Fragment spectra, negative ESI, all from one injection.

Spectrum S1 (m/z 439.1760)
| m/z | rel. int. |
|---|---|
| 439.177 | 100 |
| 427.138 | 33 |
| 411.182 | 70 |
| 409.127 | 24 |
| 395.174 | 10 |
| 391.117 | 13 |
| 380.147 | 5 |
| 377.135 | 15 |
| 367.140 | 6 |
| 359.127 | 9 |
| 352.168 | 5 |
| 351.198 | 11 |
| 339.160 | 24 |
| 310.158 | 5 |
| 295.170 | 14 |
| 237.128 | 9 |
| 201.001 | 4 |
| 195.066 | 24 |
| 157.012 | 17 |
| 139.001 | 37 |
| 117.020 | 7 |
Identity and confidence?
C25H27O7-; most likely C25H28O7 as [M-H]-. No structure assigned.

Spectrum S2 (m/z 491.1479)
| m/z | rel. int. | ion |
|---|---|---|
| 491.148 | 100 | precursor |
| 445.218 | 12 |  |
| 87.009 | 16 | C3H3O3- |
What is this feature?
Tentatively Dehydroaustinol, C=C1C2(C=CC(=O)OC2(C)C)CCC2(C)C13OC14C(=O)OC(C)(C(=C)C12C(=O)OC4C)C3O (C25H28O8, [M+Cl]-). Another ion of the same compound would help confirm this.

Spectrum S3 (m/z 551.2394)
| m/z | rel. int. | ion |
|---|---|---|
| 551.239 | 100 | precursor |
| 482.166 | 38 |  |
| 438.180 | 67 | C24H26N2O6-• |
| 352.119 | 35 | C20H18NO5- loss of C10H17NO3 |
| 262.096 | 17 | C13H14N2O4-• |
| 261.088 | 37 | C13H13N2O4- |
| 260.080 | 16 | C13H12N2O4-• |
| 202.051 | 14 | C11H8NO3- |
| 175.077 | 14 | C11H11O2- |
Which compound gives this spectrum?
C30H35N2O8-; most likely C30H36N2O8 as [M-H]-. No structure assigned.

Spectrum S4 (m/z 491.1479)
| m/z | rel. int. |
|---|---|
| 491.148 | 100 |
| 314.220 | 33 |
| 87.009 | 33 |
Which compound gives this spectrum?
Composition C25H28ClO8-; not identified further. Another ion of the same compound would help confirm this.

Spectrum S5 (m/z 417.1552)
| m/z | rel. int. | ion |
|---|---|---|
| 417.155 | 8 | precursor |
| 374.169 | 4 |  |
| 373.165 | 20 | C21H25O6- loss of CO2 |
| 356.158 | 23 |  |
| 355.155 | 100 | C21H23O5- loss of CH2O3 |
Best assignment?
C22H25O8-; most likely C22H26O8 as [M-H]-. No structure assigned.

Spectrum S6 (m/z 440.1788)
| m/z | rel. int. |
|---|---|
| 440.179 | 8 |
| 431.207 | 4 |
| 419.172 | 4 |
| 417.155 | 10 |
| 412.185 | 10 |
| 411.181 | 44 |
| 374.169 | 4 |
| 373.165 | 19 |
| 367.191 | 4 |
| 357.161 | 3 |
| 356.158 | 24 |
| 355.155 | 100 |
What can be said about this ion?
C25H27O7-; most likely C25H28O7 as [M-H]-. No structure assigned. The selected precursor is its M+1 isotope peak.

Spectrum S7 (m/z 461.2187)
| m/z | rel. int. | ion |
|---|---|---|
| 461.218 | 100 | precursor |
| 401.197 | 8 | C23H29O6- loss of C2H4O2 |
| 373.202 | 2 | C22H29O5- loss of C3H4O3 |
| 343.155 | 2 | C20H23O5- loss of C5H10O3 |
| 315.159 | 1 |  |
| 87.009 | 8 | C3H3O3- |
| 59.014 | 1 | C2H3O2- |
Identity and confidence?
Best ion formula, uncertain: C25H33O8-.

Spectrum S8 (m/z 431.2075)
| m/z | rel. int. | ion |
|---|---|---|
| 431.207 | 5 | precursor |
| 429.192 | 5 |  |
| 419.172 | 6 |  |
| 418.159 | 3 |  |
| 417.155 | 12 |  |
| 413.198 | 5 | C24H29O6- loss of H2O |
| 412.185 | 6 |  |
| 411.181 | 22 |  |
| 374.169 | 6 |  |
| 373.165 | 24 | C21H25O6- loss of C3H6O |
| 356.158 | 22 |  |
| 355.155 | 100 | C21H23O5- loss of C3H8O2 |
| 313.181 | 5 | C20H25O3- loss of C4H6O4 |
| 243.069 | 3 |  |
| 117.019 | 5 | C4H5O4- |
Which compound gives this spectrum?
C24H31O7-; most likely C24H32O7 as [M-H]-. No structure assigned.

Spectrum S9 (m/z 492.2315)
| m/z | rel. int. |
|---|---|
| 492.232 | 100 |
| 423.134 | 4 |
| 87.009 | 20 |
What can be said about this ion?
C26H35O9-; most likely C26H36O9 as [M-H]-. No structure assigned. The selected precursor is its M+1 isotope peak.

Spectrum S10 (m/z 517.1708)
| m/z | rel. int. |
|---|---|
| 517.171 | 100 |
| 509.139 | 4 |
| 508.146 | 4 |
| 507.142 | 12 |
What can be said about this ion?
Composition C26H29O11-; not identified further. This scan alone may not settle the call.

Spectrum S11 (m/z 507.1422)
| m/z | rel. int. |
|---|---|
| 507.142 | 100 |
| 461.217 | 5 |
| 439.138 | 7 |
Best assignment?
Best ion formula, uncertain: C25H28ClO9-. Another ion of the same compound would help confirm this.

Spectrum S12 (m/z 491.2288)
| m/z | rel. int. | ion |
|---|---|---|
| 491.229 | 100 | precursor |
| 422.148 | 5 |  |
| 289.119 | 5 |  |
| 87.009 | 26 | C3H3O3- |
What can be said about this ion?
Best ion formula, uncertain: C26H35O9-.

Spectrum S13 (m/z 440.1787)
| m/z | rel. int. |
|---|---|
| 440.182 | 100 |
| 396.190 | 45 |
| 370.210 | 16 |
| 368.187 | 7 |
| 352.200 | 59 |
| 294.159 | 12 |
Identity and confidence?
Best ion formula, uncertain: C25H27O7-. The selected precursor is its M+1 isotope peak.

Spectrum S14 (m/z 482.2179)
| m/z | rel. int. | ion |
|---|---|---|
| 482.219 | 100 | precursor |
| 438.189 | 3 |  |
| 413.148 | 83 | C22H23NO7-• |
| 343.106 | 18 | C18H17NO6-• |
| 342.098 | 9 | C18H16NO6- loss of C9H16O |
| 298.071 | 3 |  |
| 220.062 | 98 | C11H10NO4- |
| 219.054 | 12 | C11H9NO4-• |
| 193.087 | 47 | C11H13O3- |
| 176.035 | 3 |  |
| 123.045 | 5 | C7H7O2- |
| 97.030 | 4 |  |
Which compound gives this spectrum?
C27H32NO7-; most likely C27H33NO7 as [M-H]-. No structure assigned.

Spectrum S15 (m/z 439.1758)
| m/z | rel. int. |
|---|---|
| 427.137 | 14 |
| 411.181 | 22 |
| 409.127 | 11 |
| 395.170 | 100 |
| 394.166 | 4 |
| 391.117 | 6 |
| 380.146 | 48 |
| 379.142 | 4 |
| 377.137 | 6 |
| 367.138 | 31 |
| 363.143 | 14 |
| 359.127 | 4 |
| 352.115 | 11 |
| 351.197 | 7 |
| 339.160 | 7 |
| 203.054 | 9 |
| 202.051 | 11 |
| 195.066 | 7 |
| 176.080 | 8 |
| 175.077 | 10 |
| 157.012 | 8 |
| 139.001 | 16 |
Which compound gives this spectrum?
Best ion formula, uncertain: C25H27O7-. This scan alone may not settle the call. Much of the strong signal is not assigned to this ion.

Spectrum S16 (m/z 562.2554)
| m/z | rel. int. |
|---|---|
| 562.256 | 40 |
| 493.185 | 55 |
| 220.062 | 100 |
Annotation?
Tentative formulas, best first: C31H36N3O7- (94% of fragment height).

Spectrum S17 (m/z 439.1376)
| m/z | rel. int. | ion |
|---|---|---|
| 439.138 | 6 | precursor |
| 419.172 | 5 |  |
| 417.155 | 8 |  |
| 374.169 | 4 |  |
| 373.165 | 20 |  |
| 356.158 | 23 |  |
| 355.155 | 100 | C21H23O5- loss of CHNaO3 |
| 313.181 | 11 |  |
| 117.019 | 9 | C4H5O4- |
What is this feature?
C22H24NaO8-; most likely C22H26O8 as [M+Na-2H]-. No structure assigned. Another ion of the same compound would help confirm this.

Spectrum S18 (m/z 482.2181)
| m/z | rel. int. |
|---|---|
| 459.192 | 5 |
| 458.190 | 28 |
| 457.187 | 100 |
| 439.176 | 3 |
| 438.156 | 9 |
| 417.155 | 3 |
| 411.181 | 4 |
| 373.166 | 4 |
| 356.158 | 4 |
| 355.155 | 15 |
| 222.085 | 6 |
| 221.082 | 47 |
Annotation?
Composition C27H32NO7-; not identified further. This scan alone may not settle the call. Much of the strong signal is not assigned to this ion.

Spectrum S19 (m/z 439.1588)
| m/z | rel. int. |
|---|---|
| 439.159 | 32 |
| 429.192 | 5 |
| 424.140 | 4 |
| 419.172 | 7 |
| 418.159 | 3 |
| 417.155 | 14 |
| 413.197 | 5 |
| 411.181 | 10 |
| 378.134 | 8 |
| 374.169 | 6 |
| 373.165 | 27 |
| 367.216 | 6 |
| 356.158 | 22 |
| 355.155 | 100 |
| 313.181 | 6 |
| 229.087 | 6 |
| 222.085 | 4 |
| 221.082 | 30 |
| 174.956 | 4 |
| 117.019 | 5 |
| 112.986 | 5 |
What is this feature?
C24H24NO7-; most likely C24H25NO7 as [M-H]-. No structure assigned. The selected precursor is its M+1 isotope peak.

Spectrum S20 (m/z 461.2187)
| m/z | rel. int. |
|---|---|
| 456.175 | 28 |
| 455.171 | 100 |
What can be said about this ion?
Best ion formula, uncertain: C25H33O8-. This scan alone may not settle the call. Much of the strong signal is not assigned to this ion.

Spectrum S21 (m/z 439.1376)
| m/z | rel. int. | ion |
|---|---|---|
| 427.137 | 40 |  |
| 411.182 | 100 |  |
| 409.127 | 31 | C21H22NaO7- loss of CH2O |
| 395.139 | 10 |  |
| 391.117 | 16 | C21H20NaO6- loss of CH4O2 |
| 377.135 | 20 |  |
| 359.127 | 15 | C21H20NaO4- loss of CH4O4 |
| 352.167 | 6 |  |
| 351.197 | 16 |  |
| 339.160 | 33 |  |
| 310.157 | 7 |  |
| 295.170 | 20 |  |
| 237.129 | 11 | C17H17O- |
| 195.066 | 37 | C10H11O4- |
| 157.012 | 22 | C4H6NaO5- |
| 139.001 | 51 | C4H4NaO4- |
| 117.019 | 8 | C4H5O4- |
What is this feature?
C22H24NaO8-; most likely C22H26O8 as [M+Na-2H]-. No structure assigned. Another ion of the same compound would help confirm this.

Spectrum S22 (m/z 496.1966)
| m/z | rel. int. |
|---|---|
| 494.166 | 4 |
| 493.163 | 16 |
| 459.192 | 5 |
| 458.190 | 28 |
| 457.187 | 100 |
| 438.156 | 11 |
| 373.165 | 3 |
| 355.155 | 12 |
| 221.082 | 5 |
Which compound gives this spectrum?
Tentative formulas, best first: C27H30NO8- (57% of fragment height).
